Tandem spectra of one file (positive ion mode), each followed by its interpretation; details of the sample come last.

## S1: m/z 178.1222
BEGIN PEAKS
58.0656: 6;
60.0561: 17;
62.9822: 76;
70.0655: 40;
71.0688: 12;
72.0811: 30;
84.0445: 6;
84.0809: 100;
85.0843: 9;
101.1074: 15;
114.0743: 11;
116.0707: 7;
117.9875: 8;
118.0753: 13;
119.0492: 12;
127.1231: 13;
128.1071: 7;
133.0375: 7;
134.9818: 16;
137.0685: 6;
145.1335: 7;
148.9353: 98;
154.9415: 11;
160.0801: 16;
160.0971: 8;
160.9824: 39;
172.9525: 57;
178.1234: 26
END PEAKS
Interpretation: Composition C11H16NO+; not identified further. A better scan would help confirm this. RT 14 s.

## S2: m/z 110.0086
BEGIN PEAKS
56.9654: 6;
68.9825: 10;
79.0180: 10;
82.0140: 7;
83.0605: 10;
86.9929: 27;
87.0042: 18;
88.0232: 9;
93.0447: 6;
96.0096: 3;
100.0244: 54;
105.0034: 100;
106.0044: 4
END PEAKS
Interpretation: Likely magnesium adduct ion: MgC3H4NO2+. (p = 0.88). RT 14 s.

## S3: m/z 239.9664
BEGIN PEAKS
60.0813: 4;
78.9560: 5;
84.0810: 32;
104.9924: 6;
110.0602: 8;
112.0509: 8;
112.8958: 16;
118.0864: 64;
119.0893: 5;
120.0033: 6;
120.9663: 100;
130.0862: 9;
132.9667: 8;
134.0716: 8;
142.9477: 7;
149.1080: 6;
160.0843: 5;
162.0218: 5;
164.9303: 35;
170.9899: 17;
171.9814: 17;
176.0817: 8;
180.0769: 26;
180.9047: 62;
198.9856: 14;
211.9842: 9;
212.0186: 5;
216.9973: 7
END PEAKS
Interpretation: Reads as inorganic or metal-containing ion. A better scan would help confirm this. (p = 0.78). RT 14 s.

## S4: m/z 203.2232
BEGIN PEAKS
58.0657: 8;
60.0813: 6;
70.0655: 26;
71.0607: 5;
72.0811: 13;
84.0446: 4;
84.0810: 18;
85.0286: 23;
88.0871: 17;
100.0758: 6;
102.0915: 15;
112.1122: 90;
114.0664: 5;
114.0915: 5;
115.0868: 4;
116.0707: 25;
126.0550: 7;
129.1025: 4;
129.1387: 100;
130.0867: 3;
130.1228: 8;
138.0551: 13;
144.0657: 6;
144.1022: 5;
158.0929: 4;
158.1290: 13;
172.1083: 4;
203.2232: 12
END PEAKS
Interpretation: Peaks explained: 129.1387 C7H17N2+, 88.0871 C3H10N3+, 84.0810 C5H10N+, 70.0655 C4H8N+. [M+H]+ of C10H26N4: Spermine, NCCCNCCCCNCCCN. RT 15 s.

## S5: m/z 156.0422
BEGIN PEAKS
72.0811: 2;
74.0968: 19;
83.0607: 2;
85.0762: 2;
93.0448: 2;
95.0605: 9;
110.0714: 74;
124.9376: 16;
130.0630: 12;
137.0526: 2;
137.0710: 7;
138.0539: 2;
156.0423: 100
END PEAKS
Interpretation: Reads as inorganic or metal-containing ion. A better scan would help confirm this. (p = 0.78). RT 15 s.

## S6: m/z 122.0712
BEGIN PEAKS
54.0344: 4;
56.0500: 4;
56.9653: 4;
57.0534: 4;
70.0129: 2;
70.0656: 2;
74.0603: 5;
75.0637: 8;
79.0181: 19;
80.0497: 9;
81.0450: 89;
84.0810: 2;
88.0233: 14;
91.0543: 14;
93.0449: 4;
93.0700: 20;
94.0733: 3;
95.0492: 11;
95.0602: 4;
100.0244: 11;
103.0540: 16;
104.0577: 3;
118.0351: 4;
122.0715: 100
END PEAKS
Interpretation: Ion formula probably C6H8N3+. May be an in-source fragment. RT 15 s.

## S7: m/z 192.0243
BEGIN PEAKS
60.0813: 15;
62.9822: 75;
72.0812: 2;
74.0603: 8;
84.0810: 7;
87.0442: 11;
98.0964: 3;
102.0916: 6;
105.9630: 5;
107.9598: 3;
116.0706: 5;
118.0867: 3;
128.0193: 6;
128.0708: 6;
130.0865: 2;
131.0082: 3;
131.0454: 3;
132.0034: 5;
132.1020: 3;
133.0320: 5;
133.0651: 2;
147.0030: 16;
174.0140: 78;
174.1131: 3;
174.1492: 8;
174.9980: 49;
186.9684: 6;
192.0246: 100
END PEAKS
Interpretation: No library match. No confident formula. Losses from the precursor: NH3 to 174.9980, H2O to 174.0140, CH3NO to 147.0030, C5H7NO3 to 62.9822. RT 16 s.

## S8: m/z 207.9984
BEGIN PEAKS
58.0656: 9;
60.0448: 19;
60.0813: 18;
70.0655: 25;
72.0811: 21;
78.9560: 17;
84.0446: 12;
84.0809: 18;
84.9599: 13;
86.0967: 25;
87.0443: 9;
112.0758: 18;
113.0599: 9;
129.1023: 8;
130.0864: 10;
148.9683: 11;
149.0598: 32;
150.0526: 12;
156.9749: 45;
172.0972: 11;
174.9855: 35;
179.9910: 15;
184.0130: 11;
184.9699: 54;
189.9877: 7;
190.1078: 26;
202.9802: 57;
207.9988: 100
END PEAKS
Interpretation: Ion formula probably C5H8KNNaO4+. This ion alone may not settle the call. RT 16 s.

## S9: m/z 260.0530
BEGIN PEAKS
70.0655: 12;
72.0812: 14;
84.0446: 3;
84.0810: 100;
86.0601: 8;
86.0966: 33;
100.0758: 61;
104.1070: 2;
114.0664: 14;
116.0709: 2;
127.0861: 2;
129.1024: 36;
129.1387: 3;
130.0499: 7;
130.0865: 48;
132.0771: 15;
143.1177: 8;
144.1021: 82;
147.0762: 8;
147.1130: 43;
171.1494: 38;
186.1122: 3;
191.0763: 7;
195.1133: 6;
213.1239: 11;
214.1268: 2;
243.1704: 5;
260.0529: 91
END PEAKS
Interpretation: Ion formula probably C6H15NO8P+. This spectrum alone may not be enough to confirm it. (p = 0.65). RT 16 s.
Candidates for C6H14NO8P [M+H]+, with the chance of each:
- 39% glycero-3-phosphoserine, NC(COP(=O)(O)OCC(O)CO)C(=O)O
- 61% other

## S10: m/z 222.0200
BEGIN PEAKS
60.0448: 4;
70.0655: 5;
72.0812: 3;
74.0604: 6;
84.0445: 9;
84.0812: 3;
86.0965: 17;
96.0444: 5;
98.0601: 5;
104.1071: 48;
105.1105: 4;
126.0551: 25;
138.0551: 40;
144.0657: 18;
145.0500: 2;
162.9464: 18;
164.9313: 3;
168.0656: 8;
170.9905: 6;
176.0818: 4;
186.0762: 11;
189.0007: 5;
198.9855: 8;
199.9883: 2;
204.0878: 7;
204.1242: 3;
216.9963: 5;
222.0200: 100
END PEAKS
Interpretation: Ion formula probably C5H13KNO4S+. This spectrum alone may not be enough to confirm it. RT 16 s.

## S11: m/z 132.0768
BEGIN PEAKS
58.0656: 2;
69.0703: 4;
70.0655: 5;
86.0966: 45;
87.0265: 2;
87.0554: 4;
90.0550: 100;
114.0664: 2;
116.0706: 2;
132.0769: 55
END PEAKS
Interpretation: [M+H]+ of C4H9N3O2, probably Creatine, CN(CC(=O)O)C(=N)N. Class: Carboxylic acids and derivatives. (p = 0.89). RT 16 s.
Candidates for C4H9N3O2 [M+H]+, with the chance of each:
- 89% Creatine, CN(CC(=O)O)C(=N)N
- 11% other

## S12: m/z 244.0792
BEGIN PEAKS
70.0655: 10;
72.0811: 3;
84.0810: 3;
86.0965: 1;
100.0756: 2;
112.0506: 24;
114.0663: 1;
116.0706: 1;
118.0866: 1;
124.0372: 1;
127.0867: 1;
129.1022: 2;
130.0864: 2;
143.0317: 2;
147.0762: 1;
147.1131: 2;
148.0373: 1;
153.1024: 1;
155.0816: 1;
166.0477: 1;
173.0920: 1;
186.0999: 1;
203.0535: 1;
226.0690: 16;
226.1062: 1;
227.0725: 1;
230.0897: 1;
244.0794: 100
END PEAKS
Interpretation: Likely formula C8H15NO6 ([M+Na]+, ion C8H15NNaO6+). Class: Organooxygen compounds. (p = 0.97). RT 17 s.
Candidates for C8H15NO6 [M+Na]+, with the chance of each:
- 48% N-acetylglucosamine, CC(=O)NC1C(O)OC(CO)C(O)C1O
- 7% N-Acetyl-D-Mannosamine, CC(=O)NC(C=O)C(O)C(O)C(O)CO
- 7% CN(C=O)C1C(O)OC(CO)C(O)C1O
- 38% other

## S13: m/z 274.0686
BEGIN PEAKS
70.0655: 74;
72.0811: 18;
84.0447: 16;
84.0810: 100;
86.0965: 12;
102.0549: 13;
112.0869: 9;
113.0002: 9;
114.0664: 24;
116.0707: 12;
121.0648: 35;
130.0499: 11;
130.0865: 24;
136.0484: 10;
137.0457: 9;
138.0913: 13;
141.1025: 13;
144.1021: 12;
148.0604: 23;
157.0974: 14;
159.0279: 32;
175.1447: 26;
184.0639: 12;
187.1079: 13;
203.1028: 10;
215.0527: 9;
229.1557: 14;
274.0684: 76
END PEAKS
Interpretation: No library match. No confident formula. Fragments with one fitting formula: 157.0974 C7H13N2O2+, 141.1025 C7H13N2O+, 130.0865 C6H12NO2+, 102.0549 C4H8NO2+, 84.0810 C5H10N+, 84.0447 C4H6NO+, 72.0811 C4H10N+, 70.0655 C4H8N+. Often a marker: 84.0810 (lysine or pipecolate immonium), 84.0447 (glutamate or glutamine fragment), 70.0655 (proline immonium); isomers are possible. RT 17 s.

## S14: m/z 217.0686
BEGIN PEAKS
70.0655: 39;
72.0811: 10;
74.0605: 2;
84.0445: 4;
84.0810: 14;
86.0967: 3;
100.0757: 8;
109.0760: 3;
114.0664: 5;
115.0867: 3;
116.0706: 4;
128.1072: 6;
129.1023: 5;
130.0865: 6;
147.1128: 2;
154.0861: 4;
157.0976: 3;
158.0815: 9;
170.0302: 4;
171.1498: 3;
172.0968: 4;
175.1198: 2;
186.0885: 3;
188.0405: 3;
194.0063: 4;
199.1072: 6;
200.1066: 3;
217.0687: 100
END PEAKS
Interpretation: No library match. No confident formula. Fragments with one fitting formula: 109.0760 C6H9N2+, 84.0445 C4H6NO+, 74.0605 C3H8NO+, 70.0655 C4H8N+. Often a marker: 70.0655 (proline immonium); isomers are possible. RT 17 s.

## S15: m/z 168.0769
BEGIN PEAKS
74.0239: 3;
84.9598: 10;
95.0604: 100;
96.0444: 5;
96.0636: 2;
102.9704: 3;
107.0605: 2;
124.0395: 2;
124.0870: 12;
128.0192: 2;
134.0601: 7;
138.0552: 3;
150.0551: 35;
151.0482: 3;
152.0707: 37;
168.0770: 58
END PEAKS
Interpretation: [M+H]+ of C7H9N3O2, probably Spinacine, O=C(O)C1Cc2[nH]cnc2CN1. Class: Carboxylic acids and derivatives. (p = 0.81). RT 17 s.
Candidates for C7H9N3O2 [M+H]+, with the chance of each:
- 81% Spinacine, O=C(O)C1Cc2[nH]cnc2CN1
- 19% other

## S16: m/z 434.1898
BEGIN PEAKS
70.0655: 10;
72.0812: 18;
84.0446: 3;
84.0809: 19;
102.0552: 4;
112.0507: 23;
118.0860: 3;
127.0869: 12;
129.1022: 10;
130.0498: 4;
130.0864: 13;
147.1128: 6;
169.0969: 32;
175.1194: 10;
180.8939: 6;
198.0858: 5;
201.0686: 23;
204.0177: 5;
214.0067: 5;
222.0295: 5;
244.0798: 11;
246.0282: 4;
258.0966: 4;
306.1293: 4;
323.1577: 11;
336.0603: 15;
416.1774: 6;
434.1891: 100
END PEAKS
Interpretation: Likely formula C17H31N5O4S2 ([M+H]+, ion C17H32N5O4S2+). A better scan would help confirm this. (p = 0.73). RT 18 s.

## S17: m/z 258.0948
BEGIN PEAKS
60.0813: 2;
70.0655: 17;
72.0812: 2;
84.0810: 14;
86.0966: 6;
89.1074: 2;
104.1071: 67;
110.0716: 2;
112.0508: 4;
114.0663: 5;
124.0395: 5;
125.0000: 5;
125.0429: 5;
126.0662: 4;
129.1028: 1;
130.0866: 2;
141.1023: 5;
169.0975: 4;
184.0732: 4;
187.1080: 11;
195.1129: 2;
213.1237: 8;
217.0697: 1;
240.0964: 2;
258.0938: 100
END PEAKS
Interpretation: Ion formula probably C9H17NNaO6+. This ion alone may not settle the call. (p = 0.77). RT 18 s.

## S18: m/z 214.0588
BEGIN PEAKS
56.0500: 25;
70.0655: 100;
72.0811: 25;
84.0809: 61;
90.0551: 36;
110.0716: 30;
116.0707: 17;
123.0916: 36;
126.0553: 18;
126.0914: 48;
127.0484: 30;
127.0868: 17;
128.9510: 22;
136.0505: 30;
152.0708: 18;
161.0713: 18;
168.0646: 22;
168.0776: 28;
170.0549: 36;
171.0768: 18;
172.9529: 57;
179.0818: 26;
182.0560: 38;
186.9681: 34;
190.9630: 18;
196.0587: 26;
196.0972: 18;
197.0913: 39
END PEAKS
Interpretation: Ion formula probably C6H13KN3O3+. A better scan would help confirm this. RT 18 s.

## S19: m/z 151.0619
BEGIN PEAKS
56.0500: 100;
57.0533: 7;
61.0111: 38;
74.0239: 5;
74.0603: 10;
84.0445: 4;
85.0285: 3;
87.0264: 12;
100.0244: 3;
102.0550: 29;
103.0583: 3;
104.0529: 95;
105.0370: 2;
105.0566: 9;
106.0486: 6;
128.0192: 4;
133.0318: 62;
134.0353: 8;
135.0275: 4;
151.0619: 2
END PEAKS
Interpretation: [M+H]+ of C5H11NO2S, probably Methionine, CSCCC(N)C(=O)O. Class: Carboxylic acids and derivatives. What was isolated is the M+1 isotope of that ion. (p = 0.86). RT 19 s.
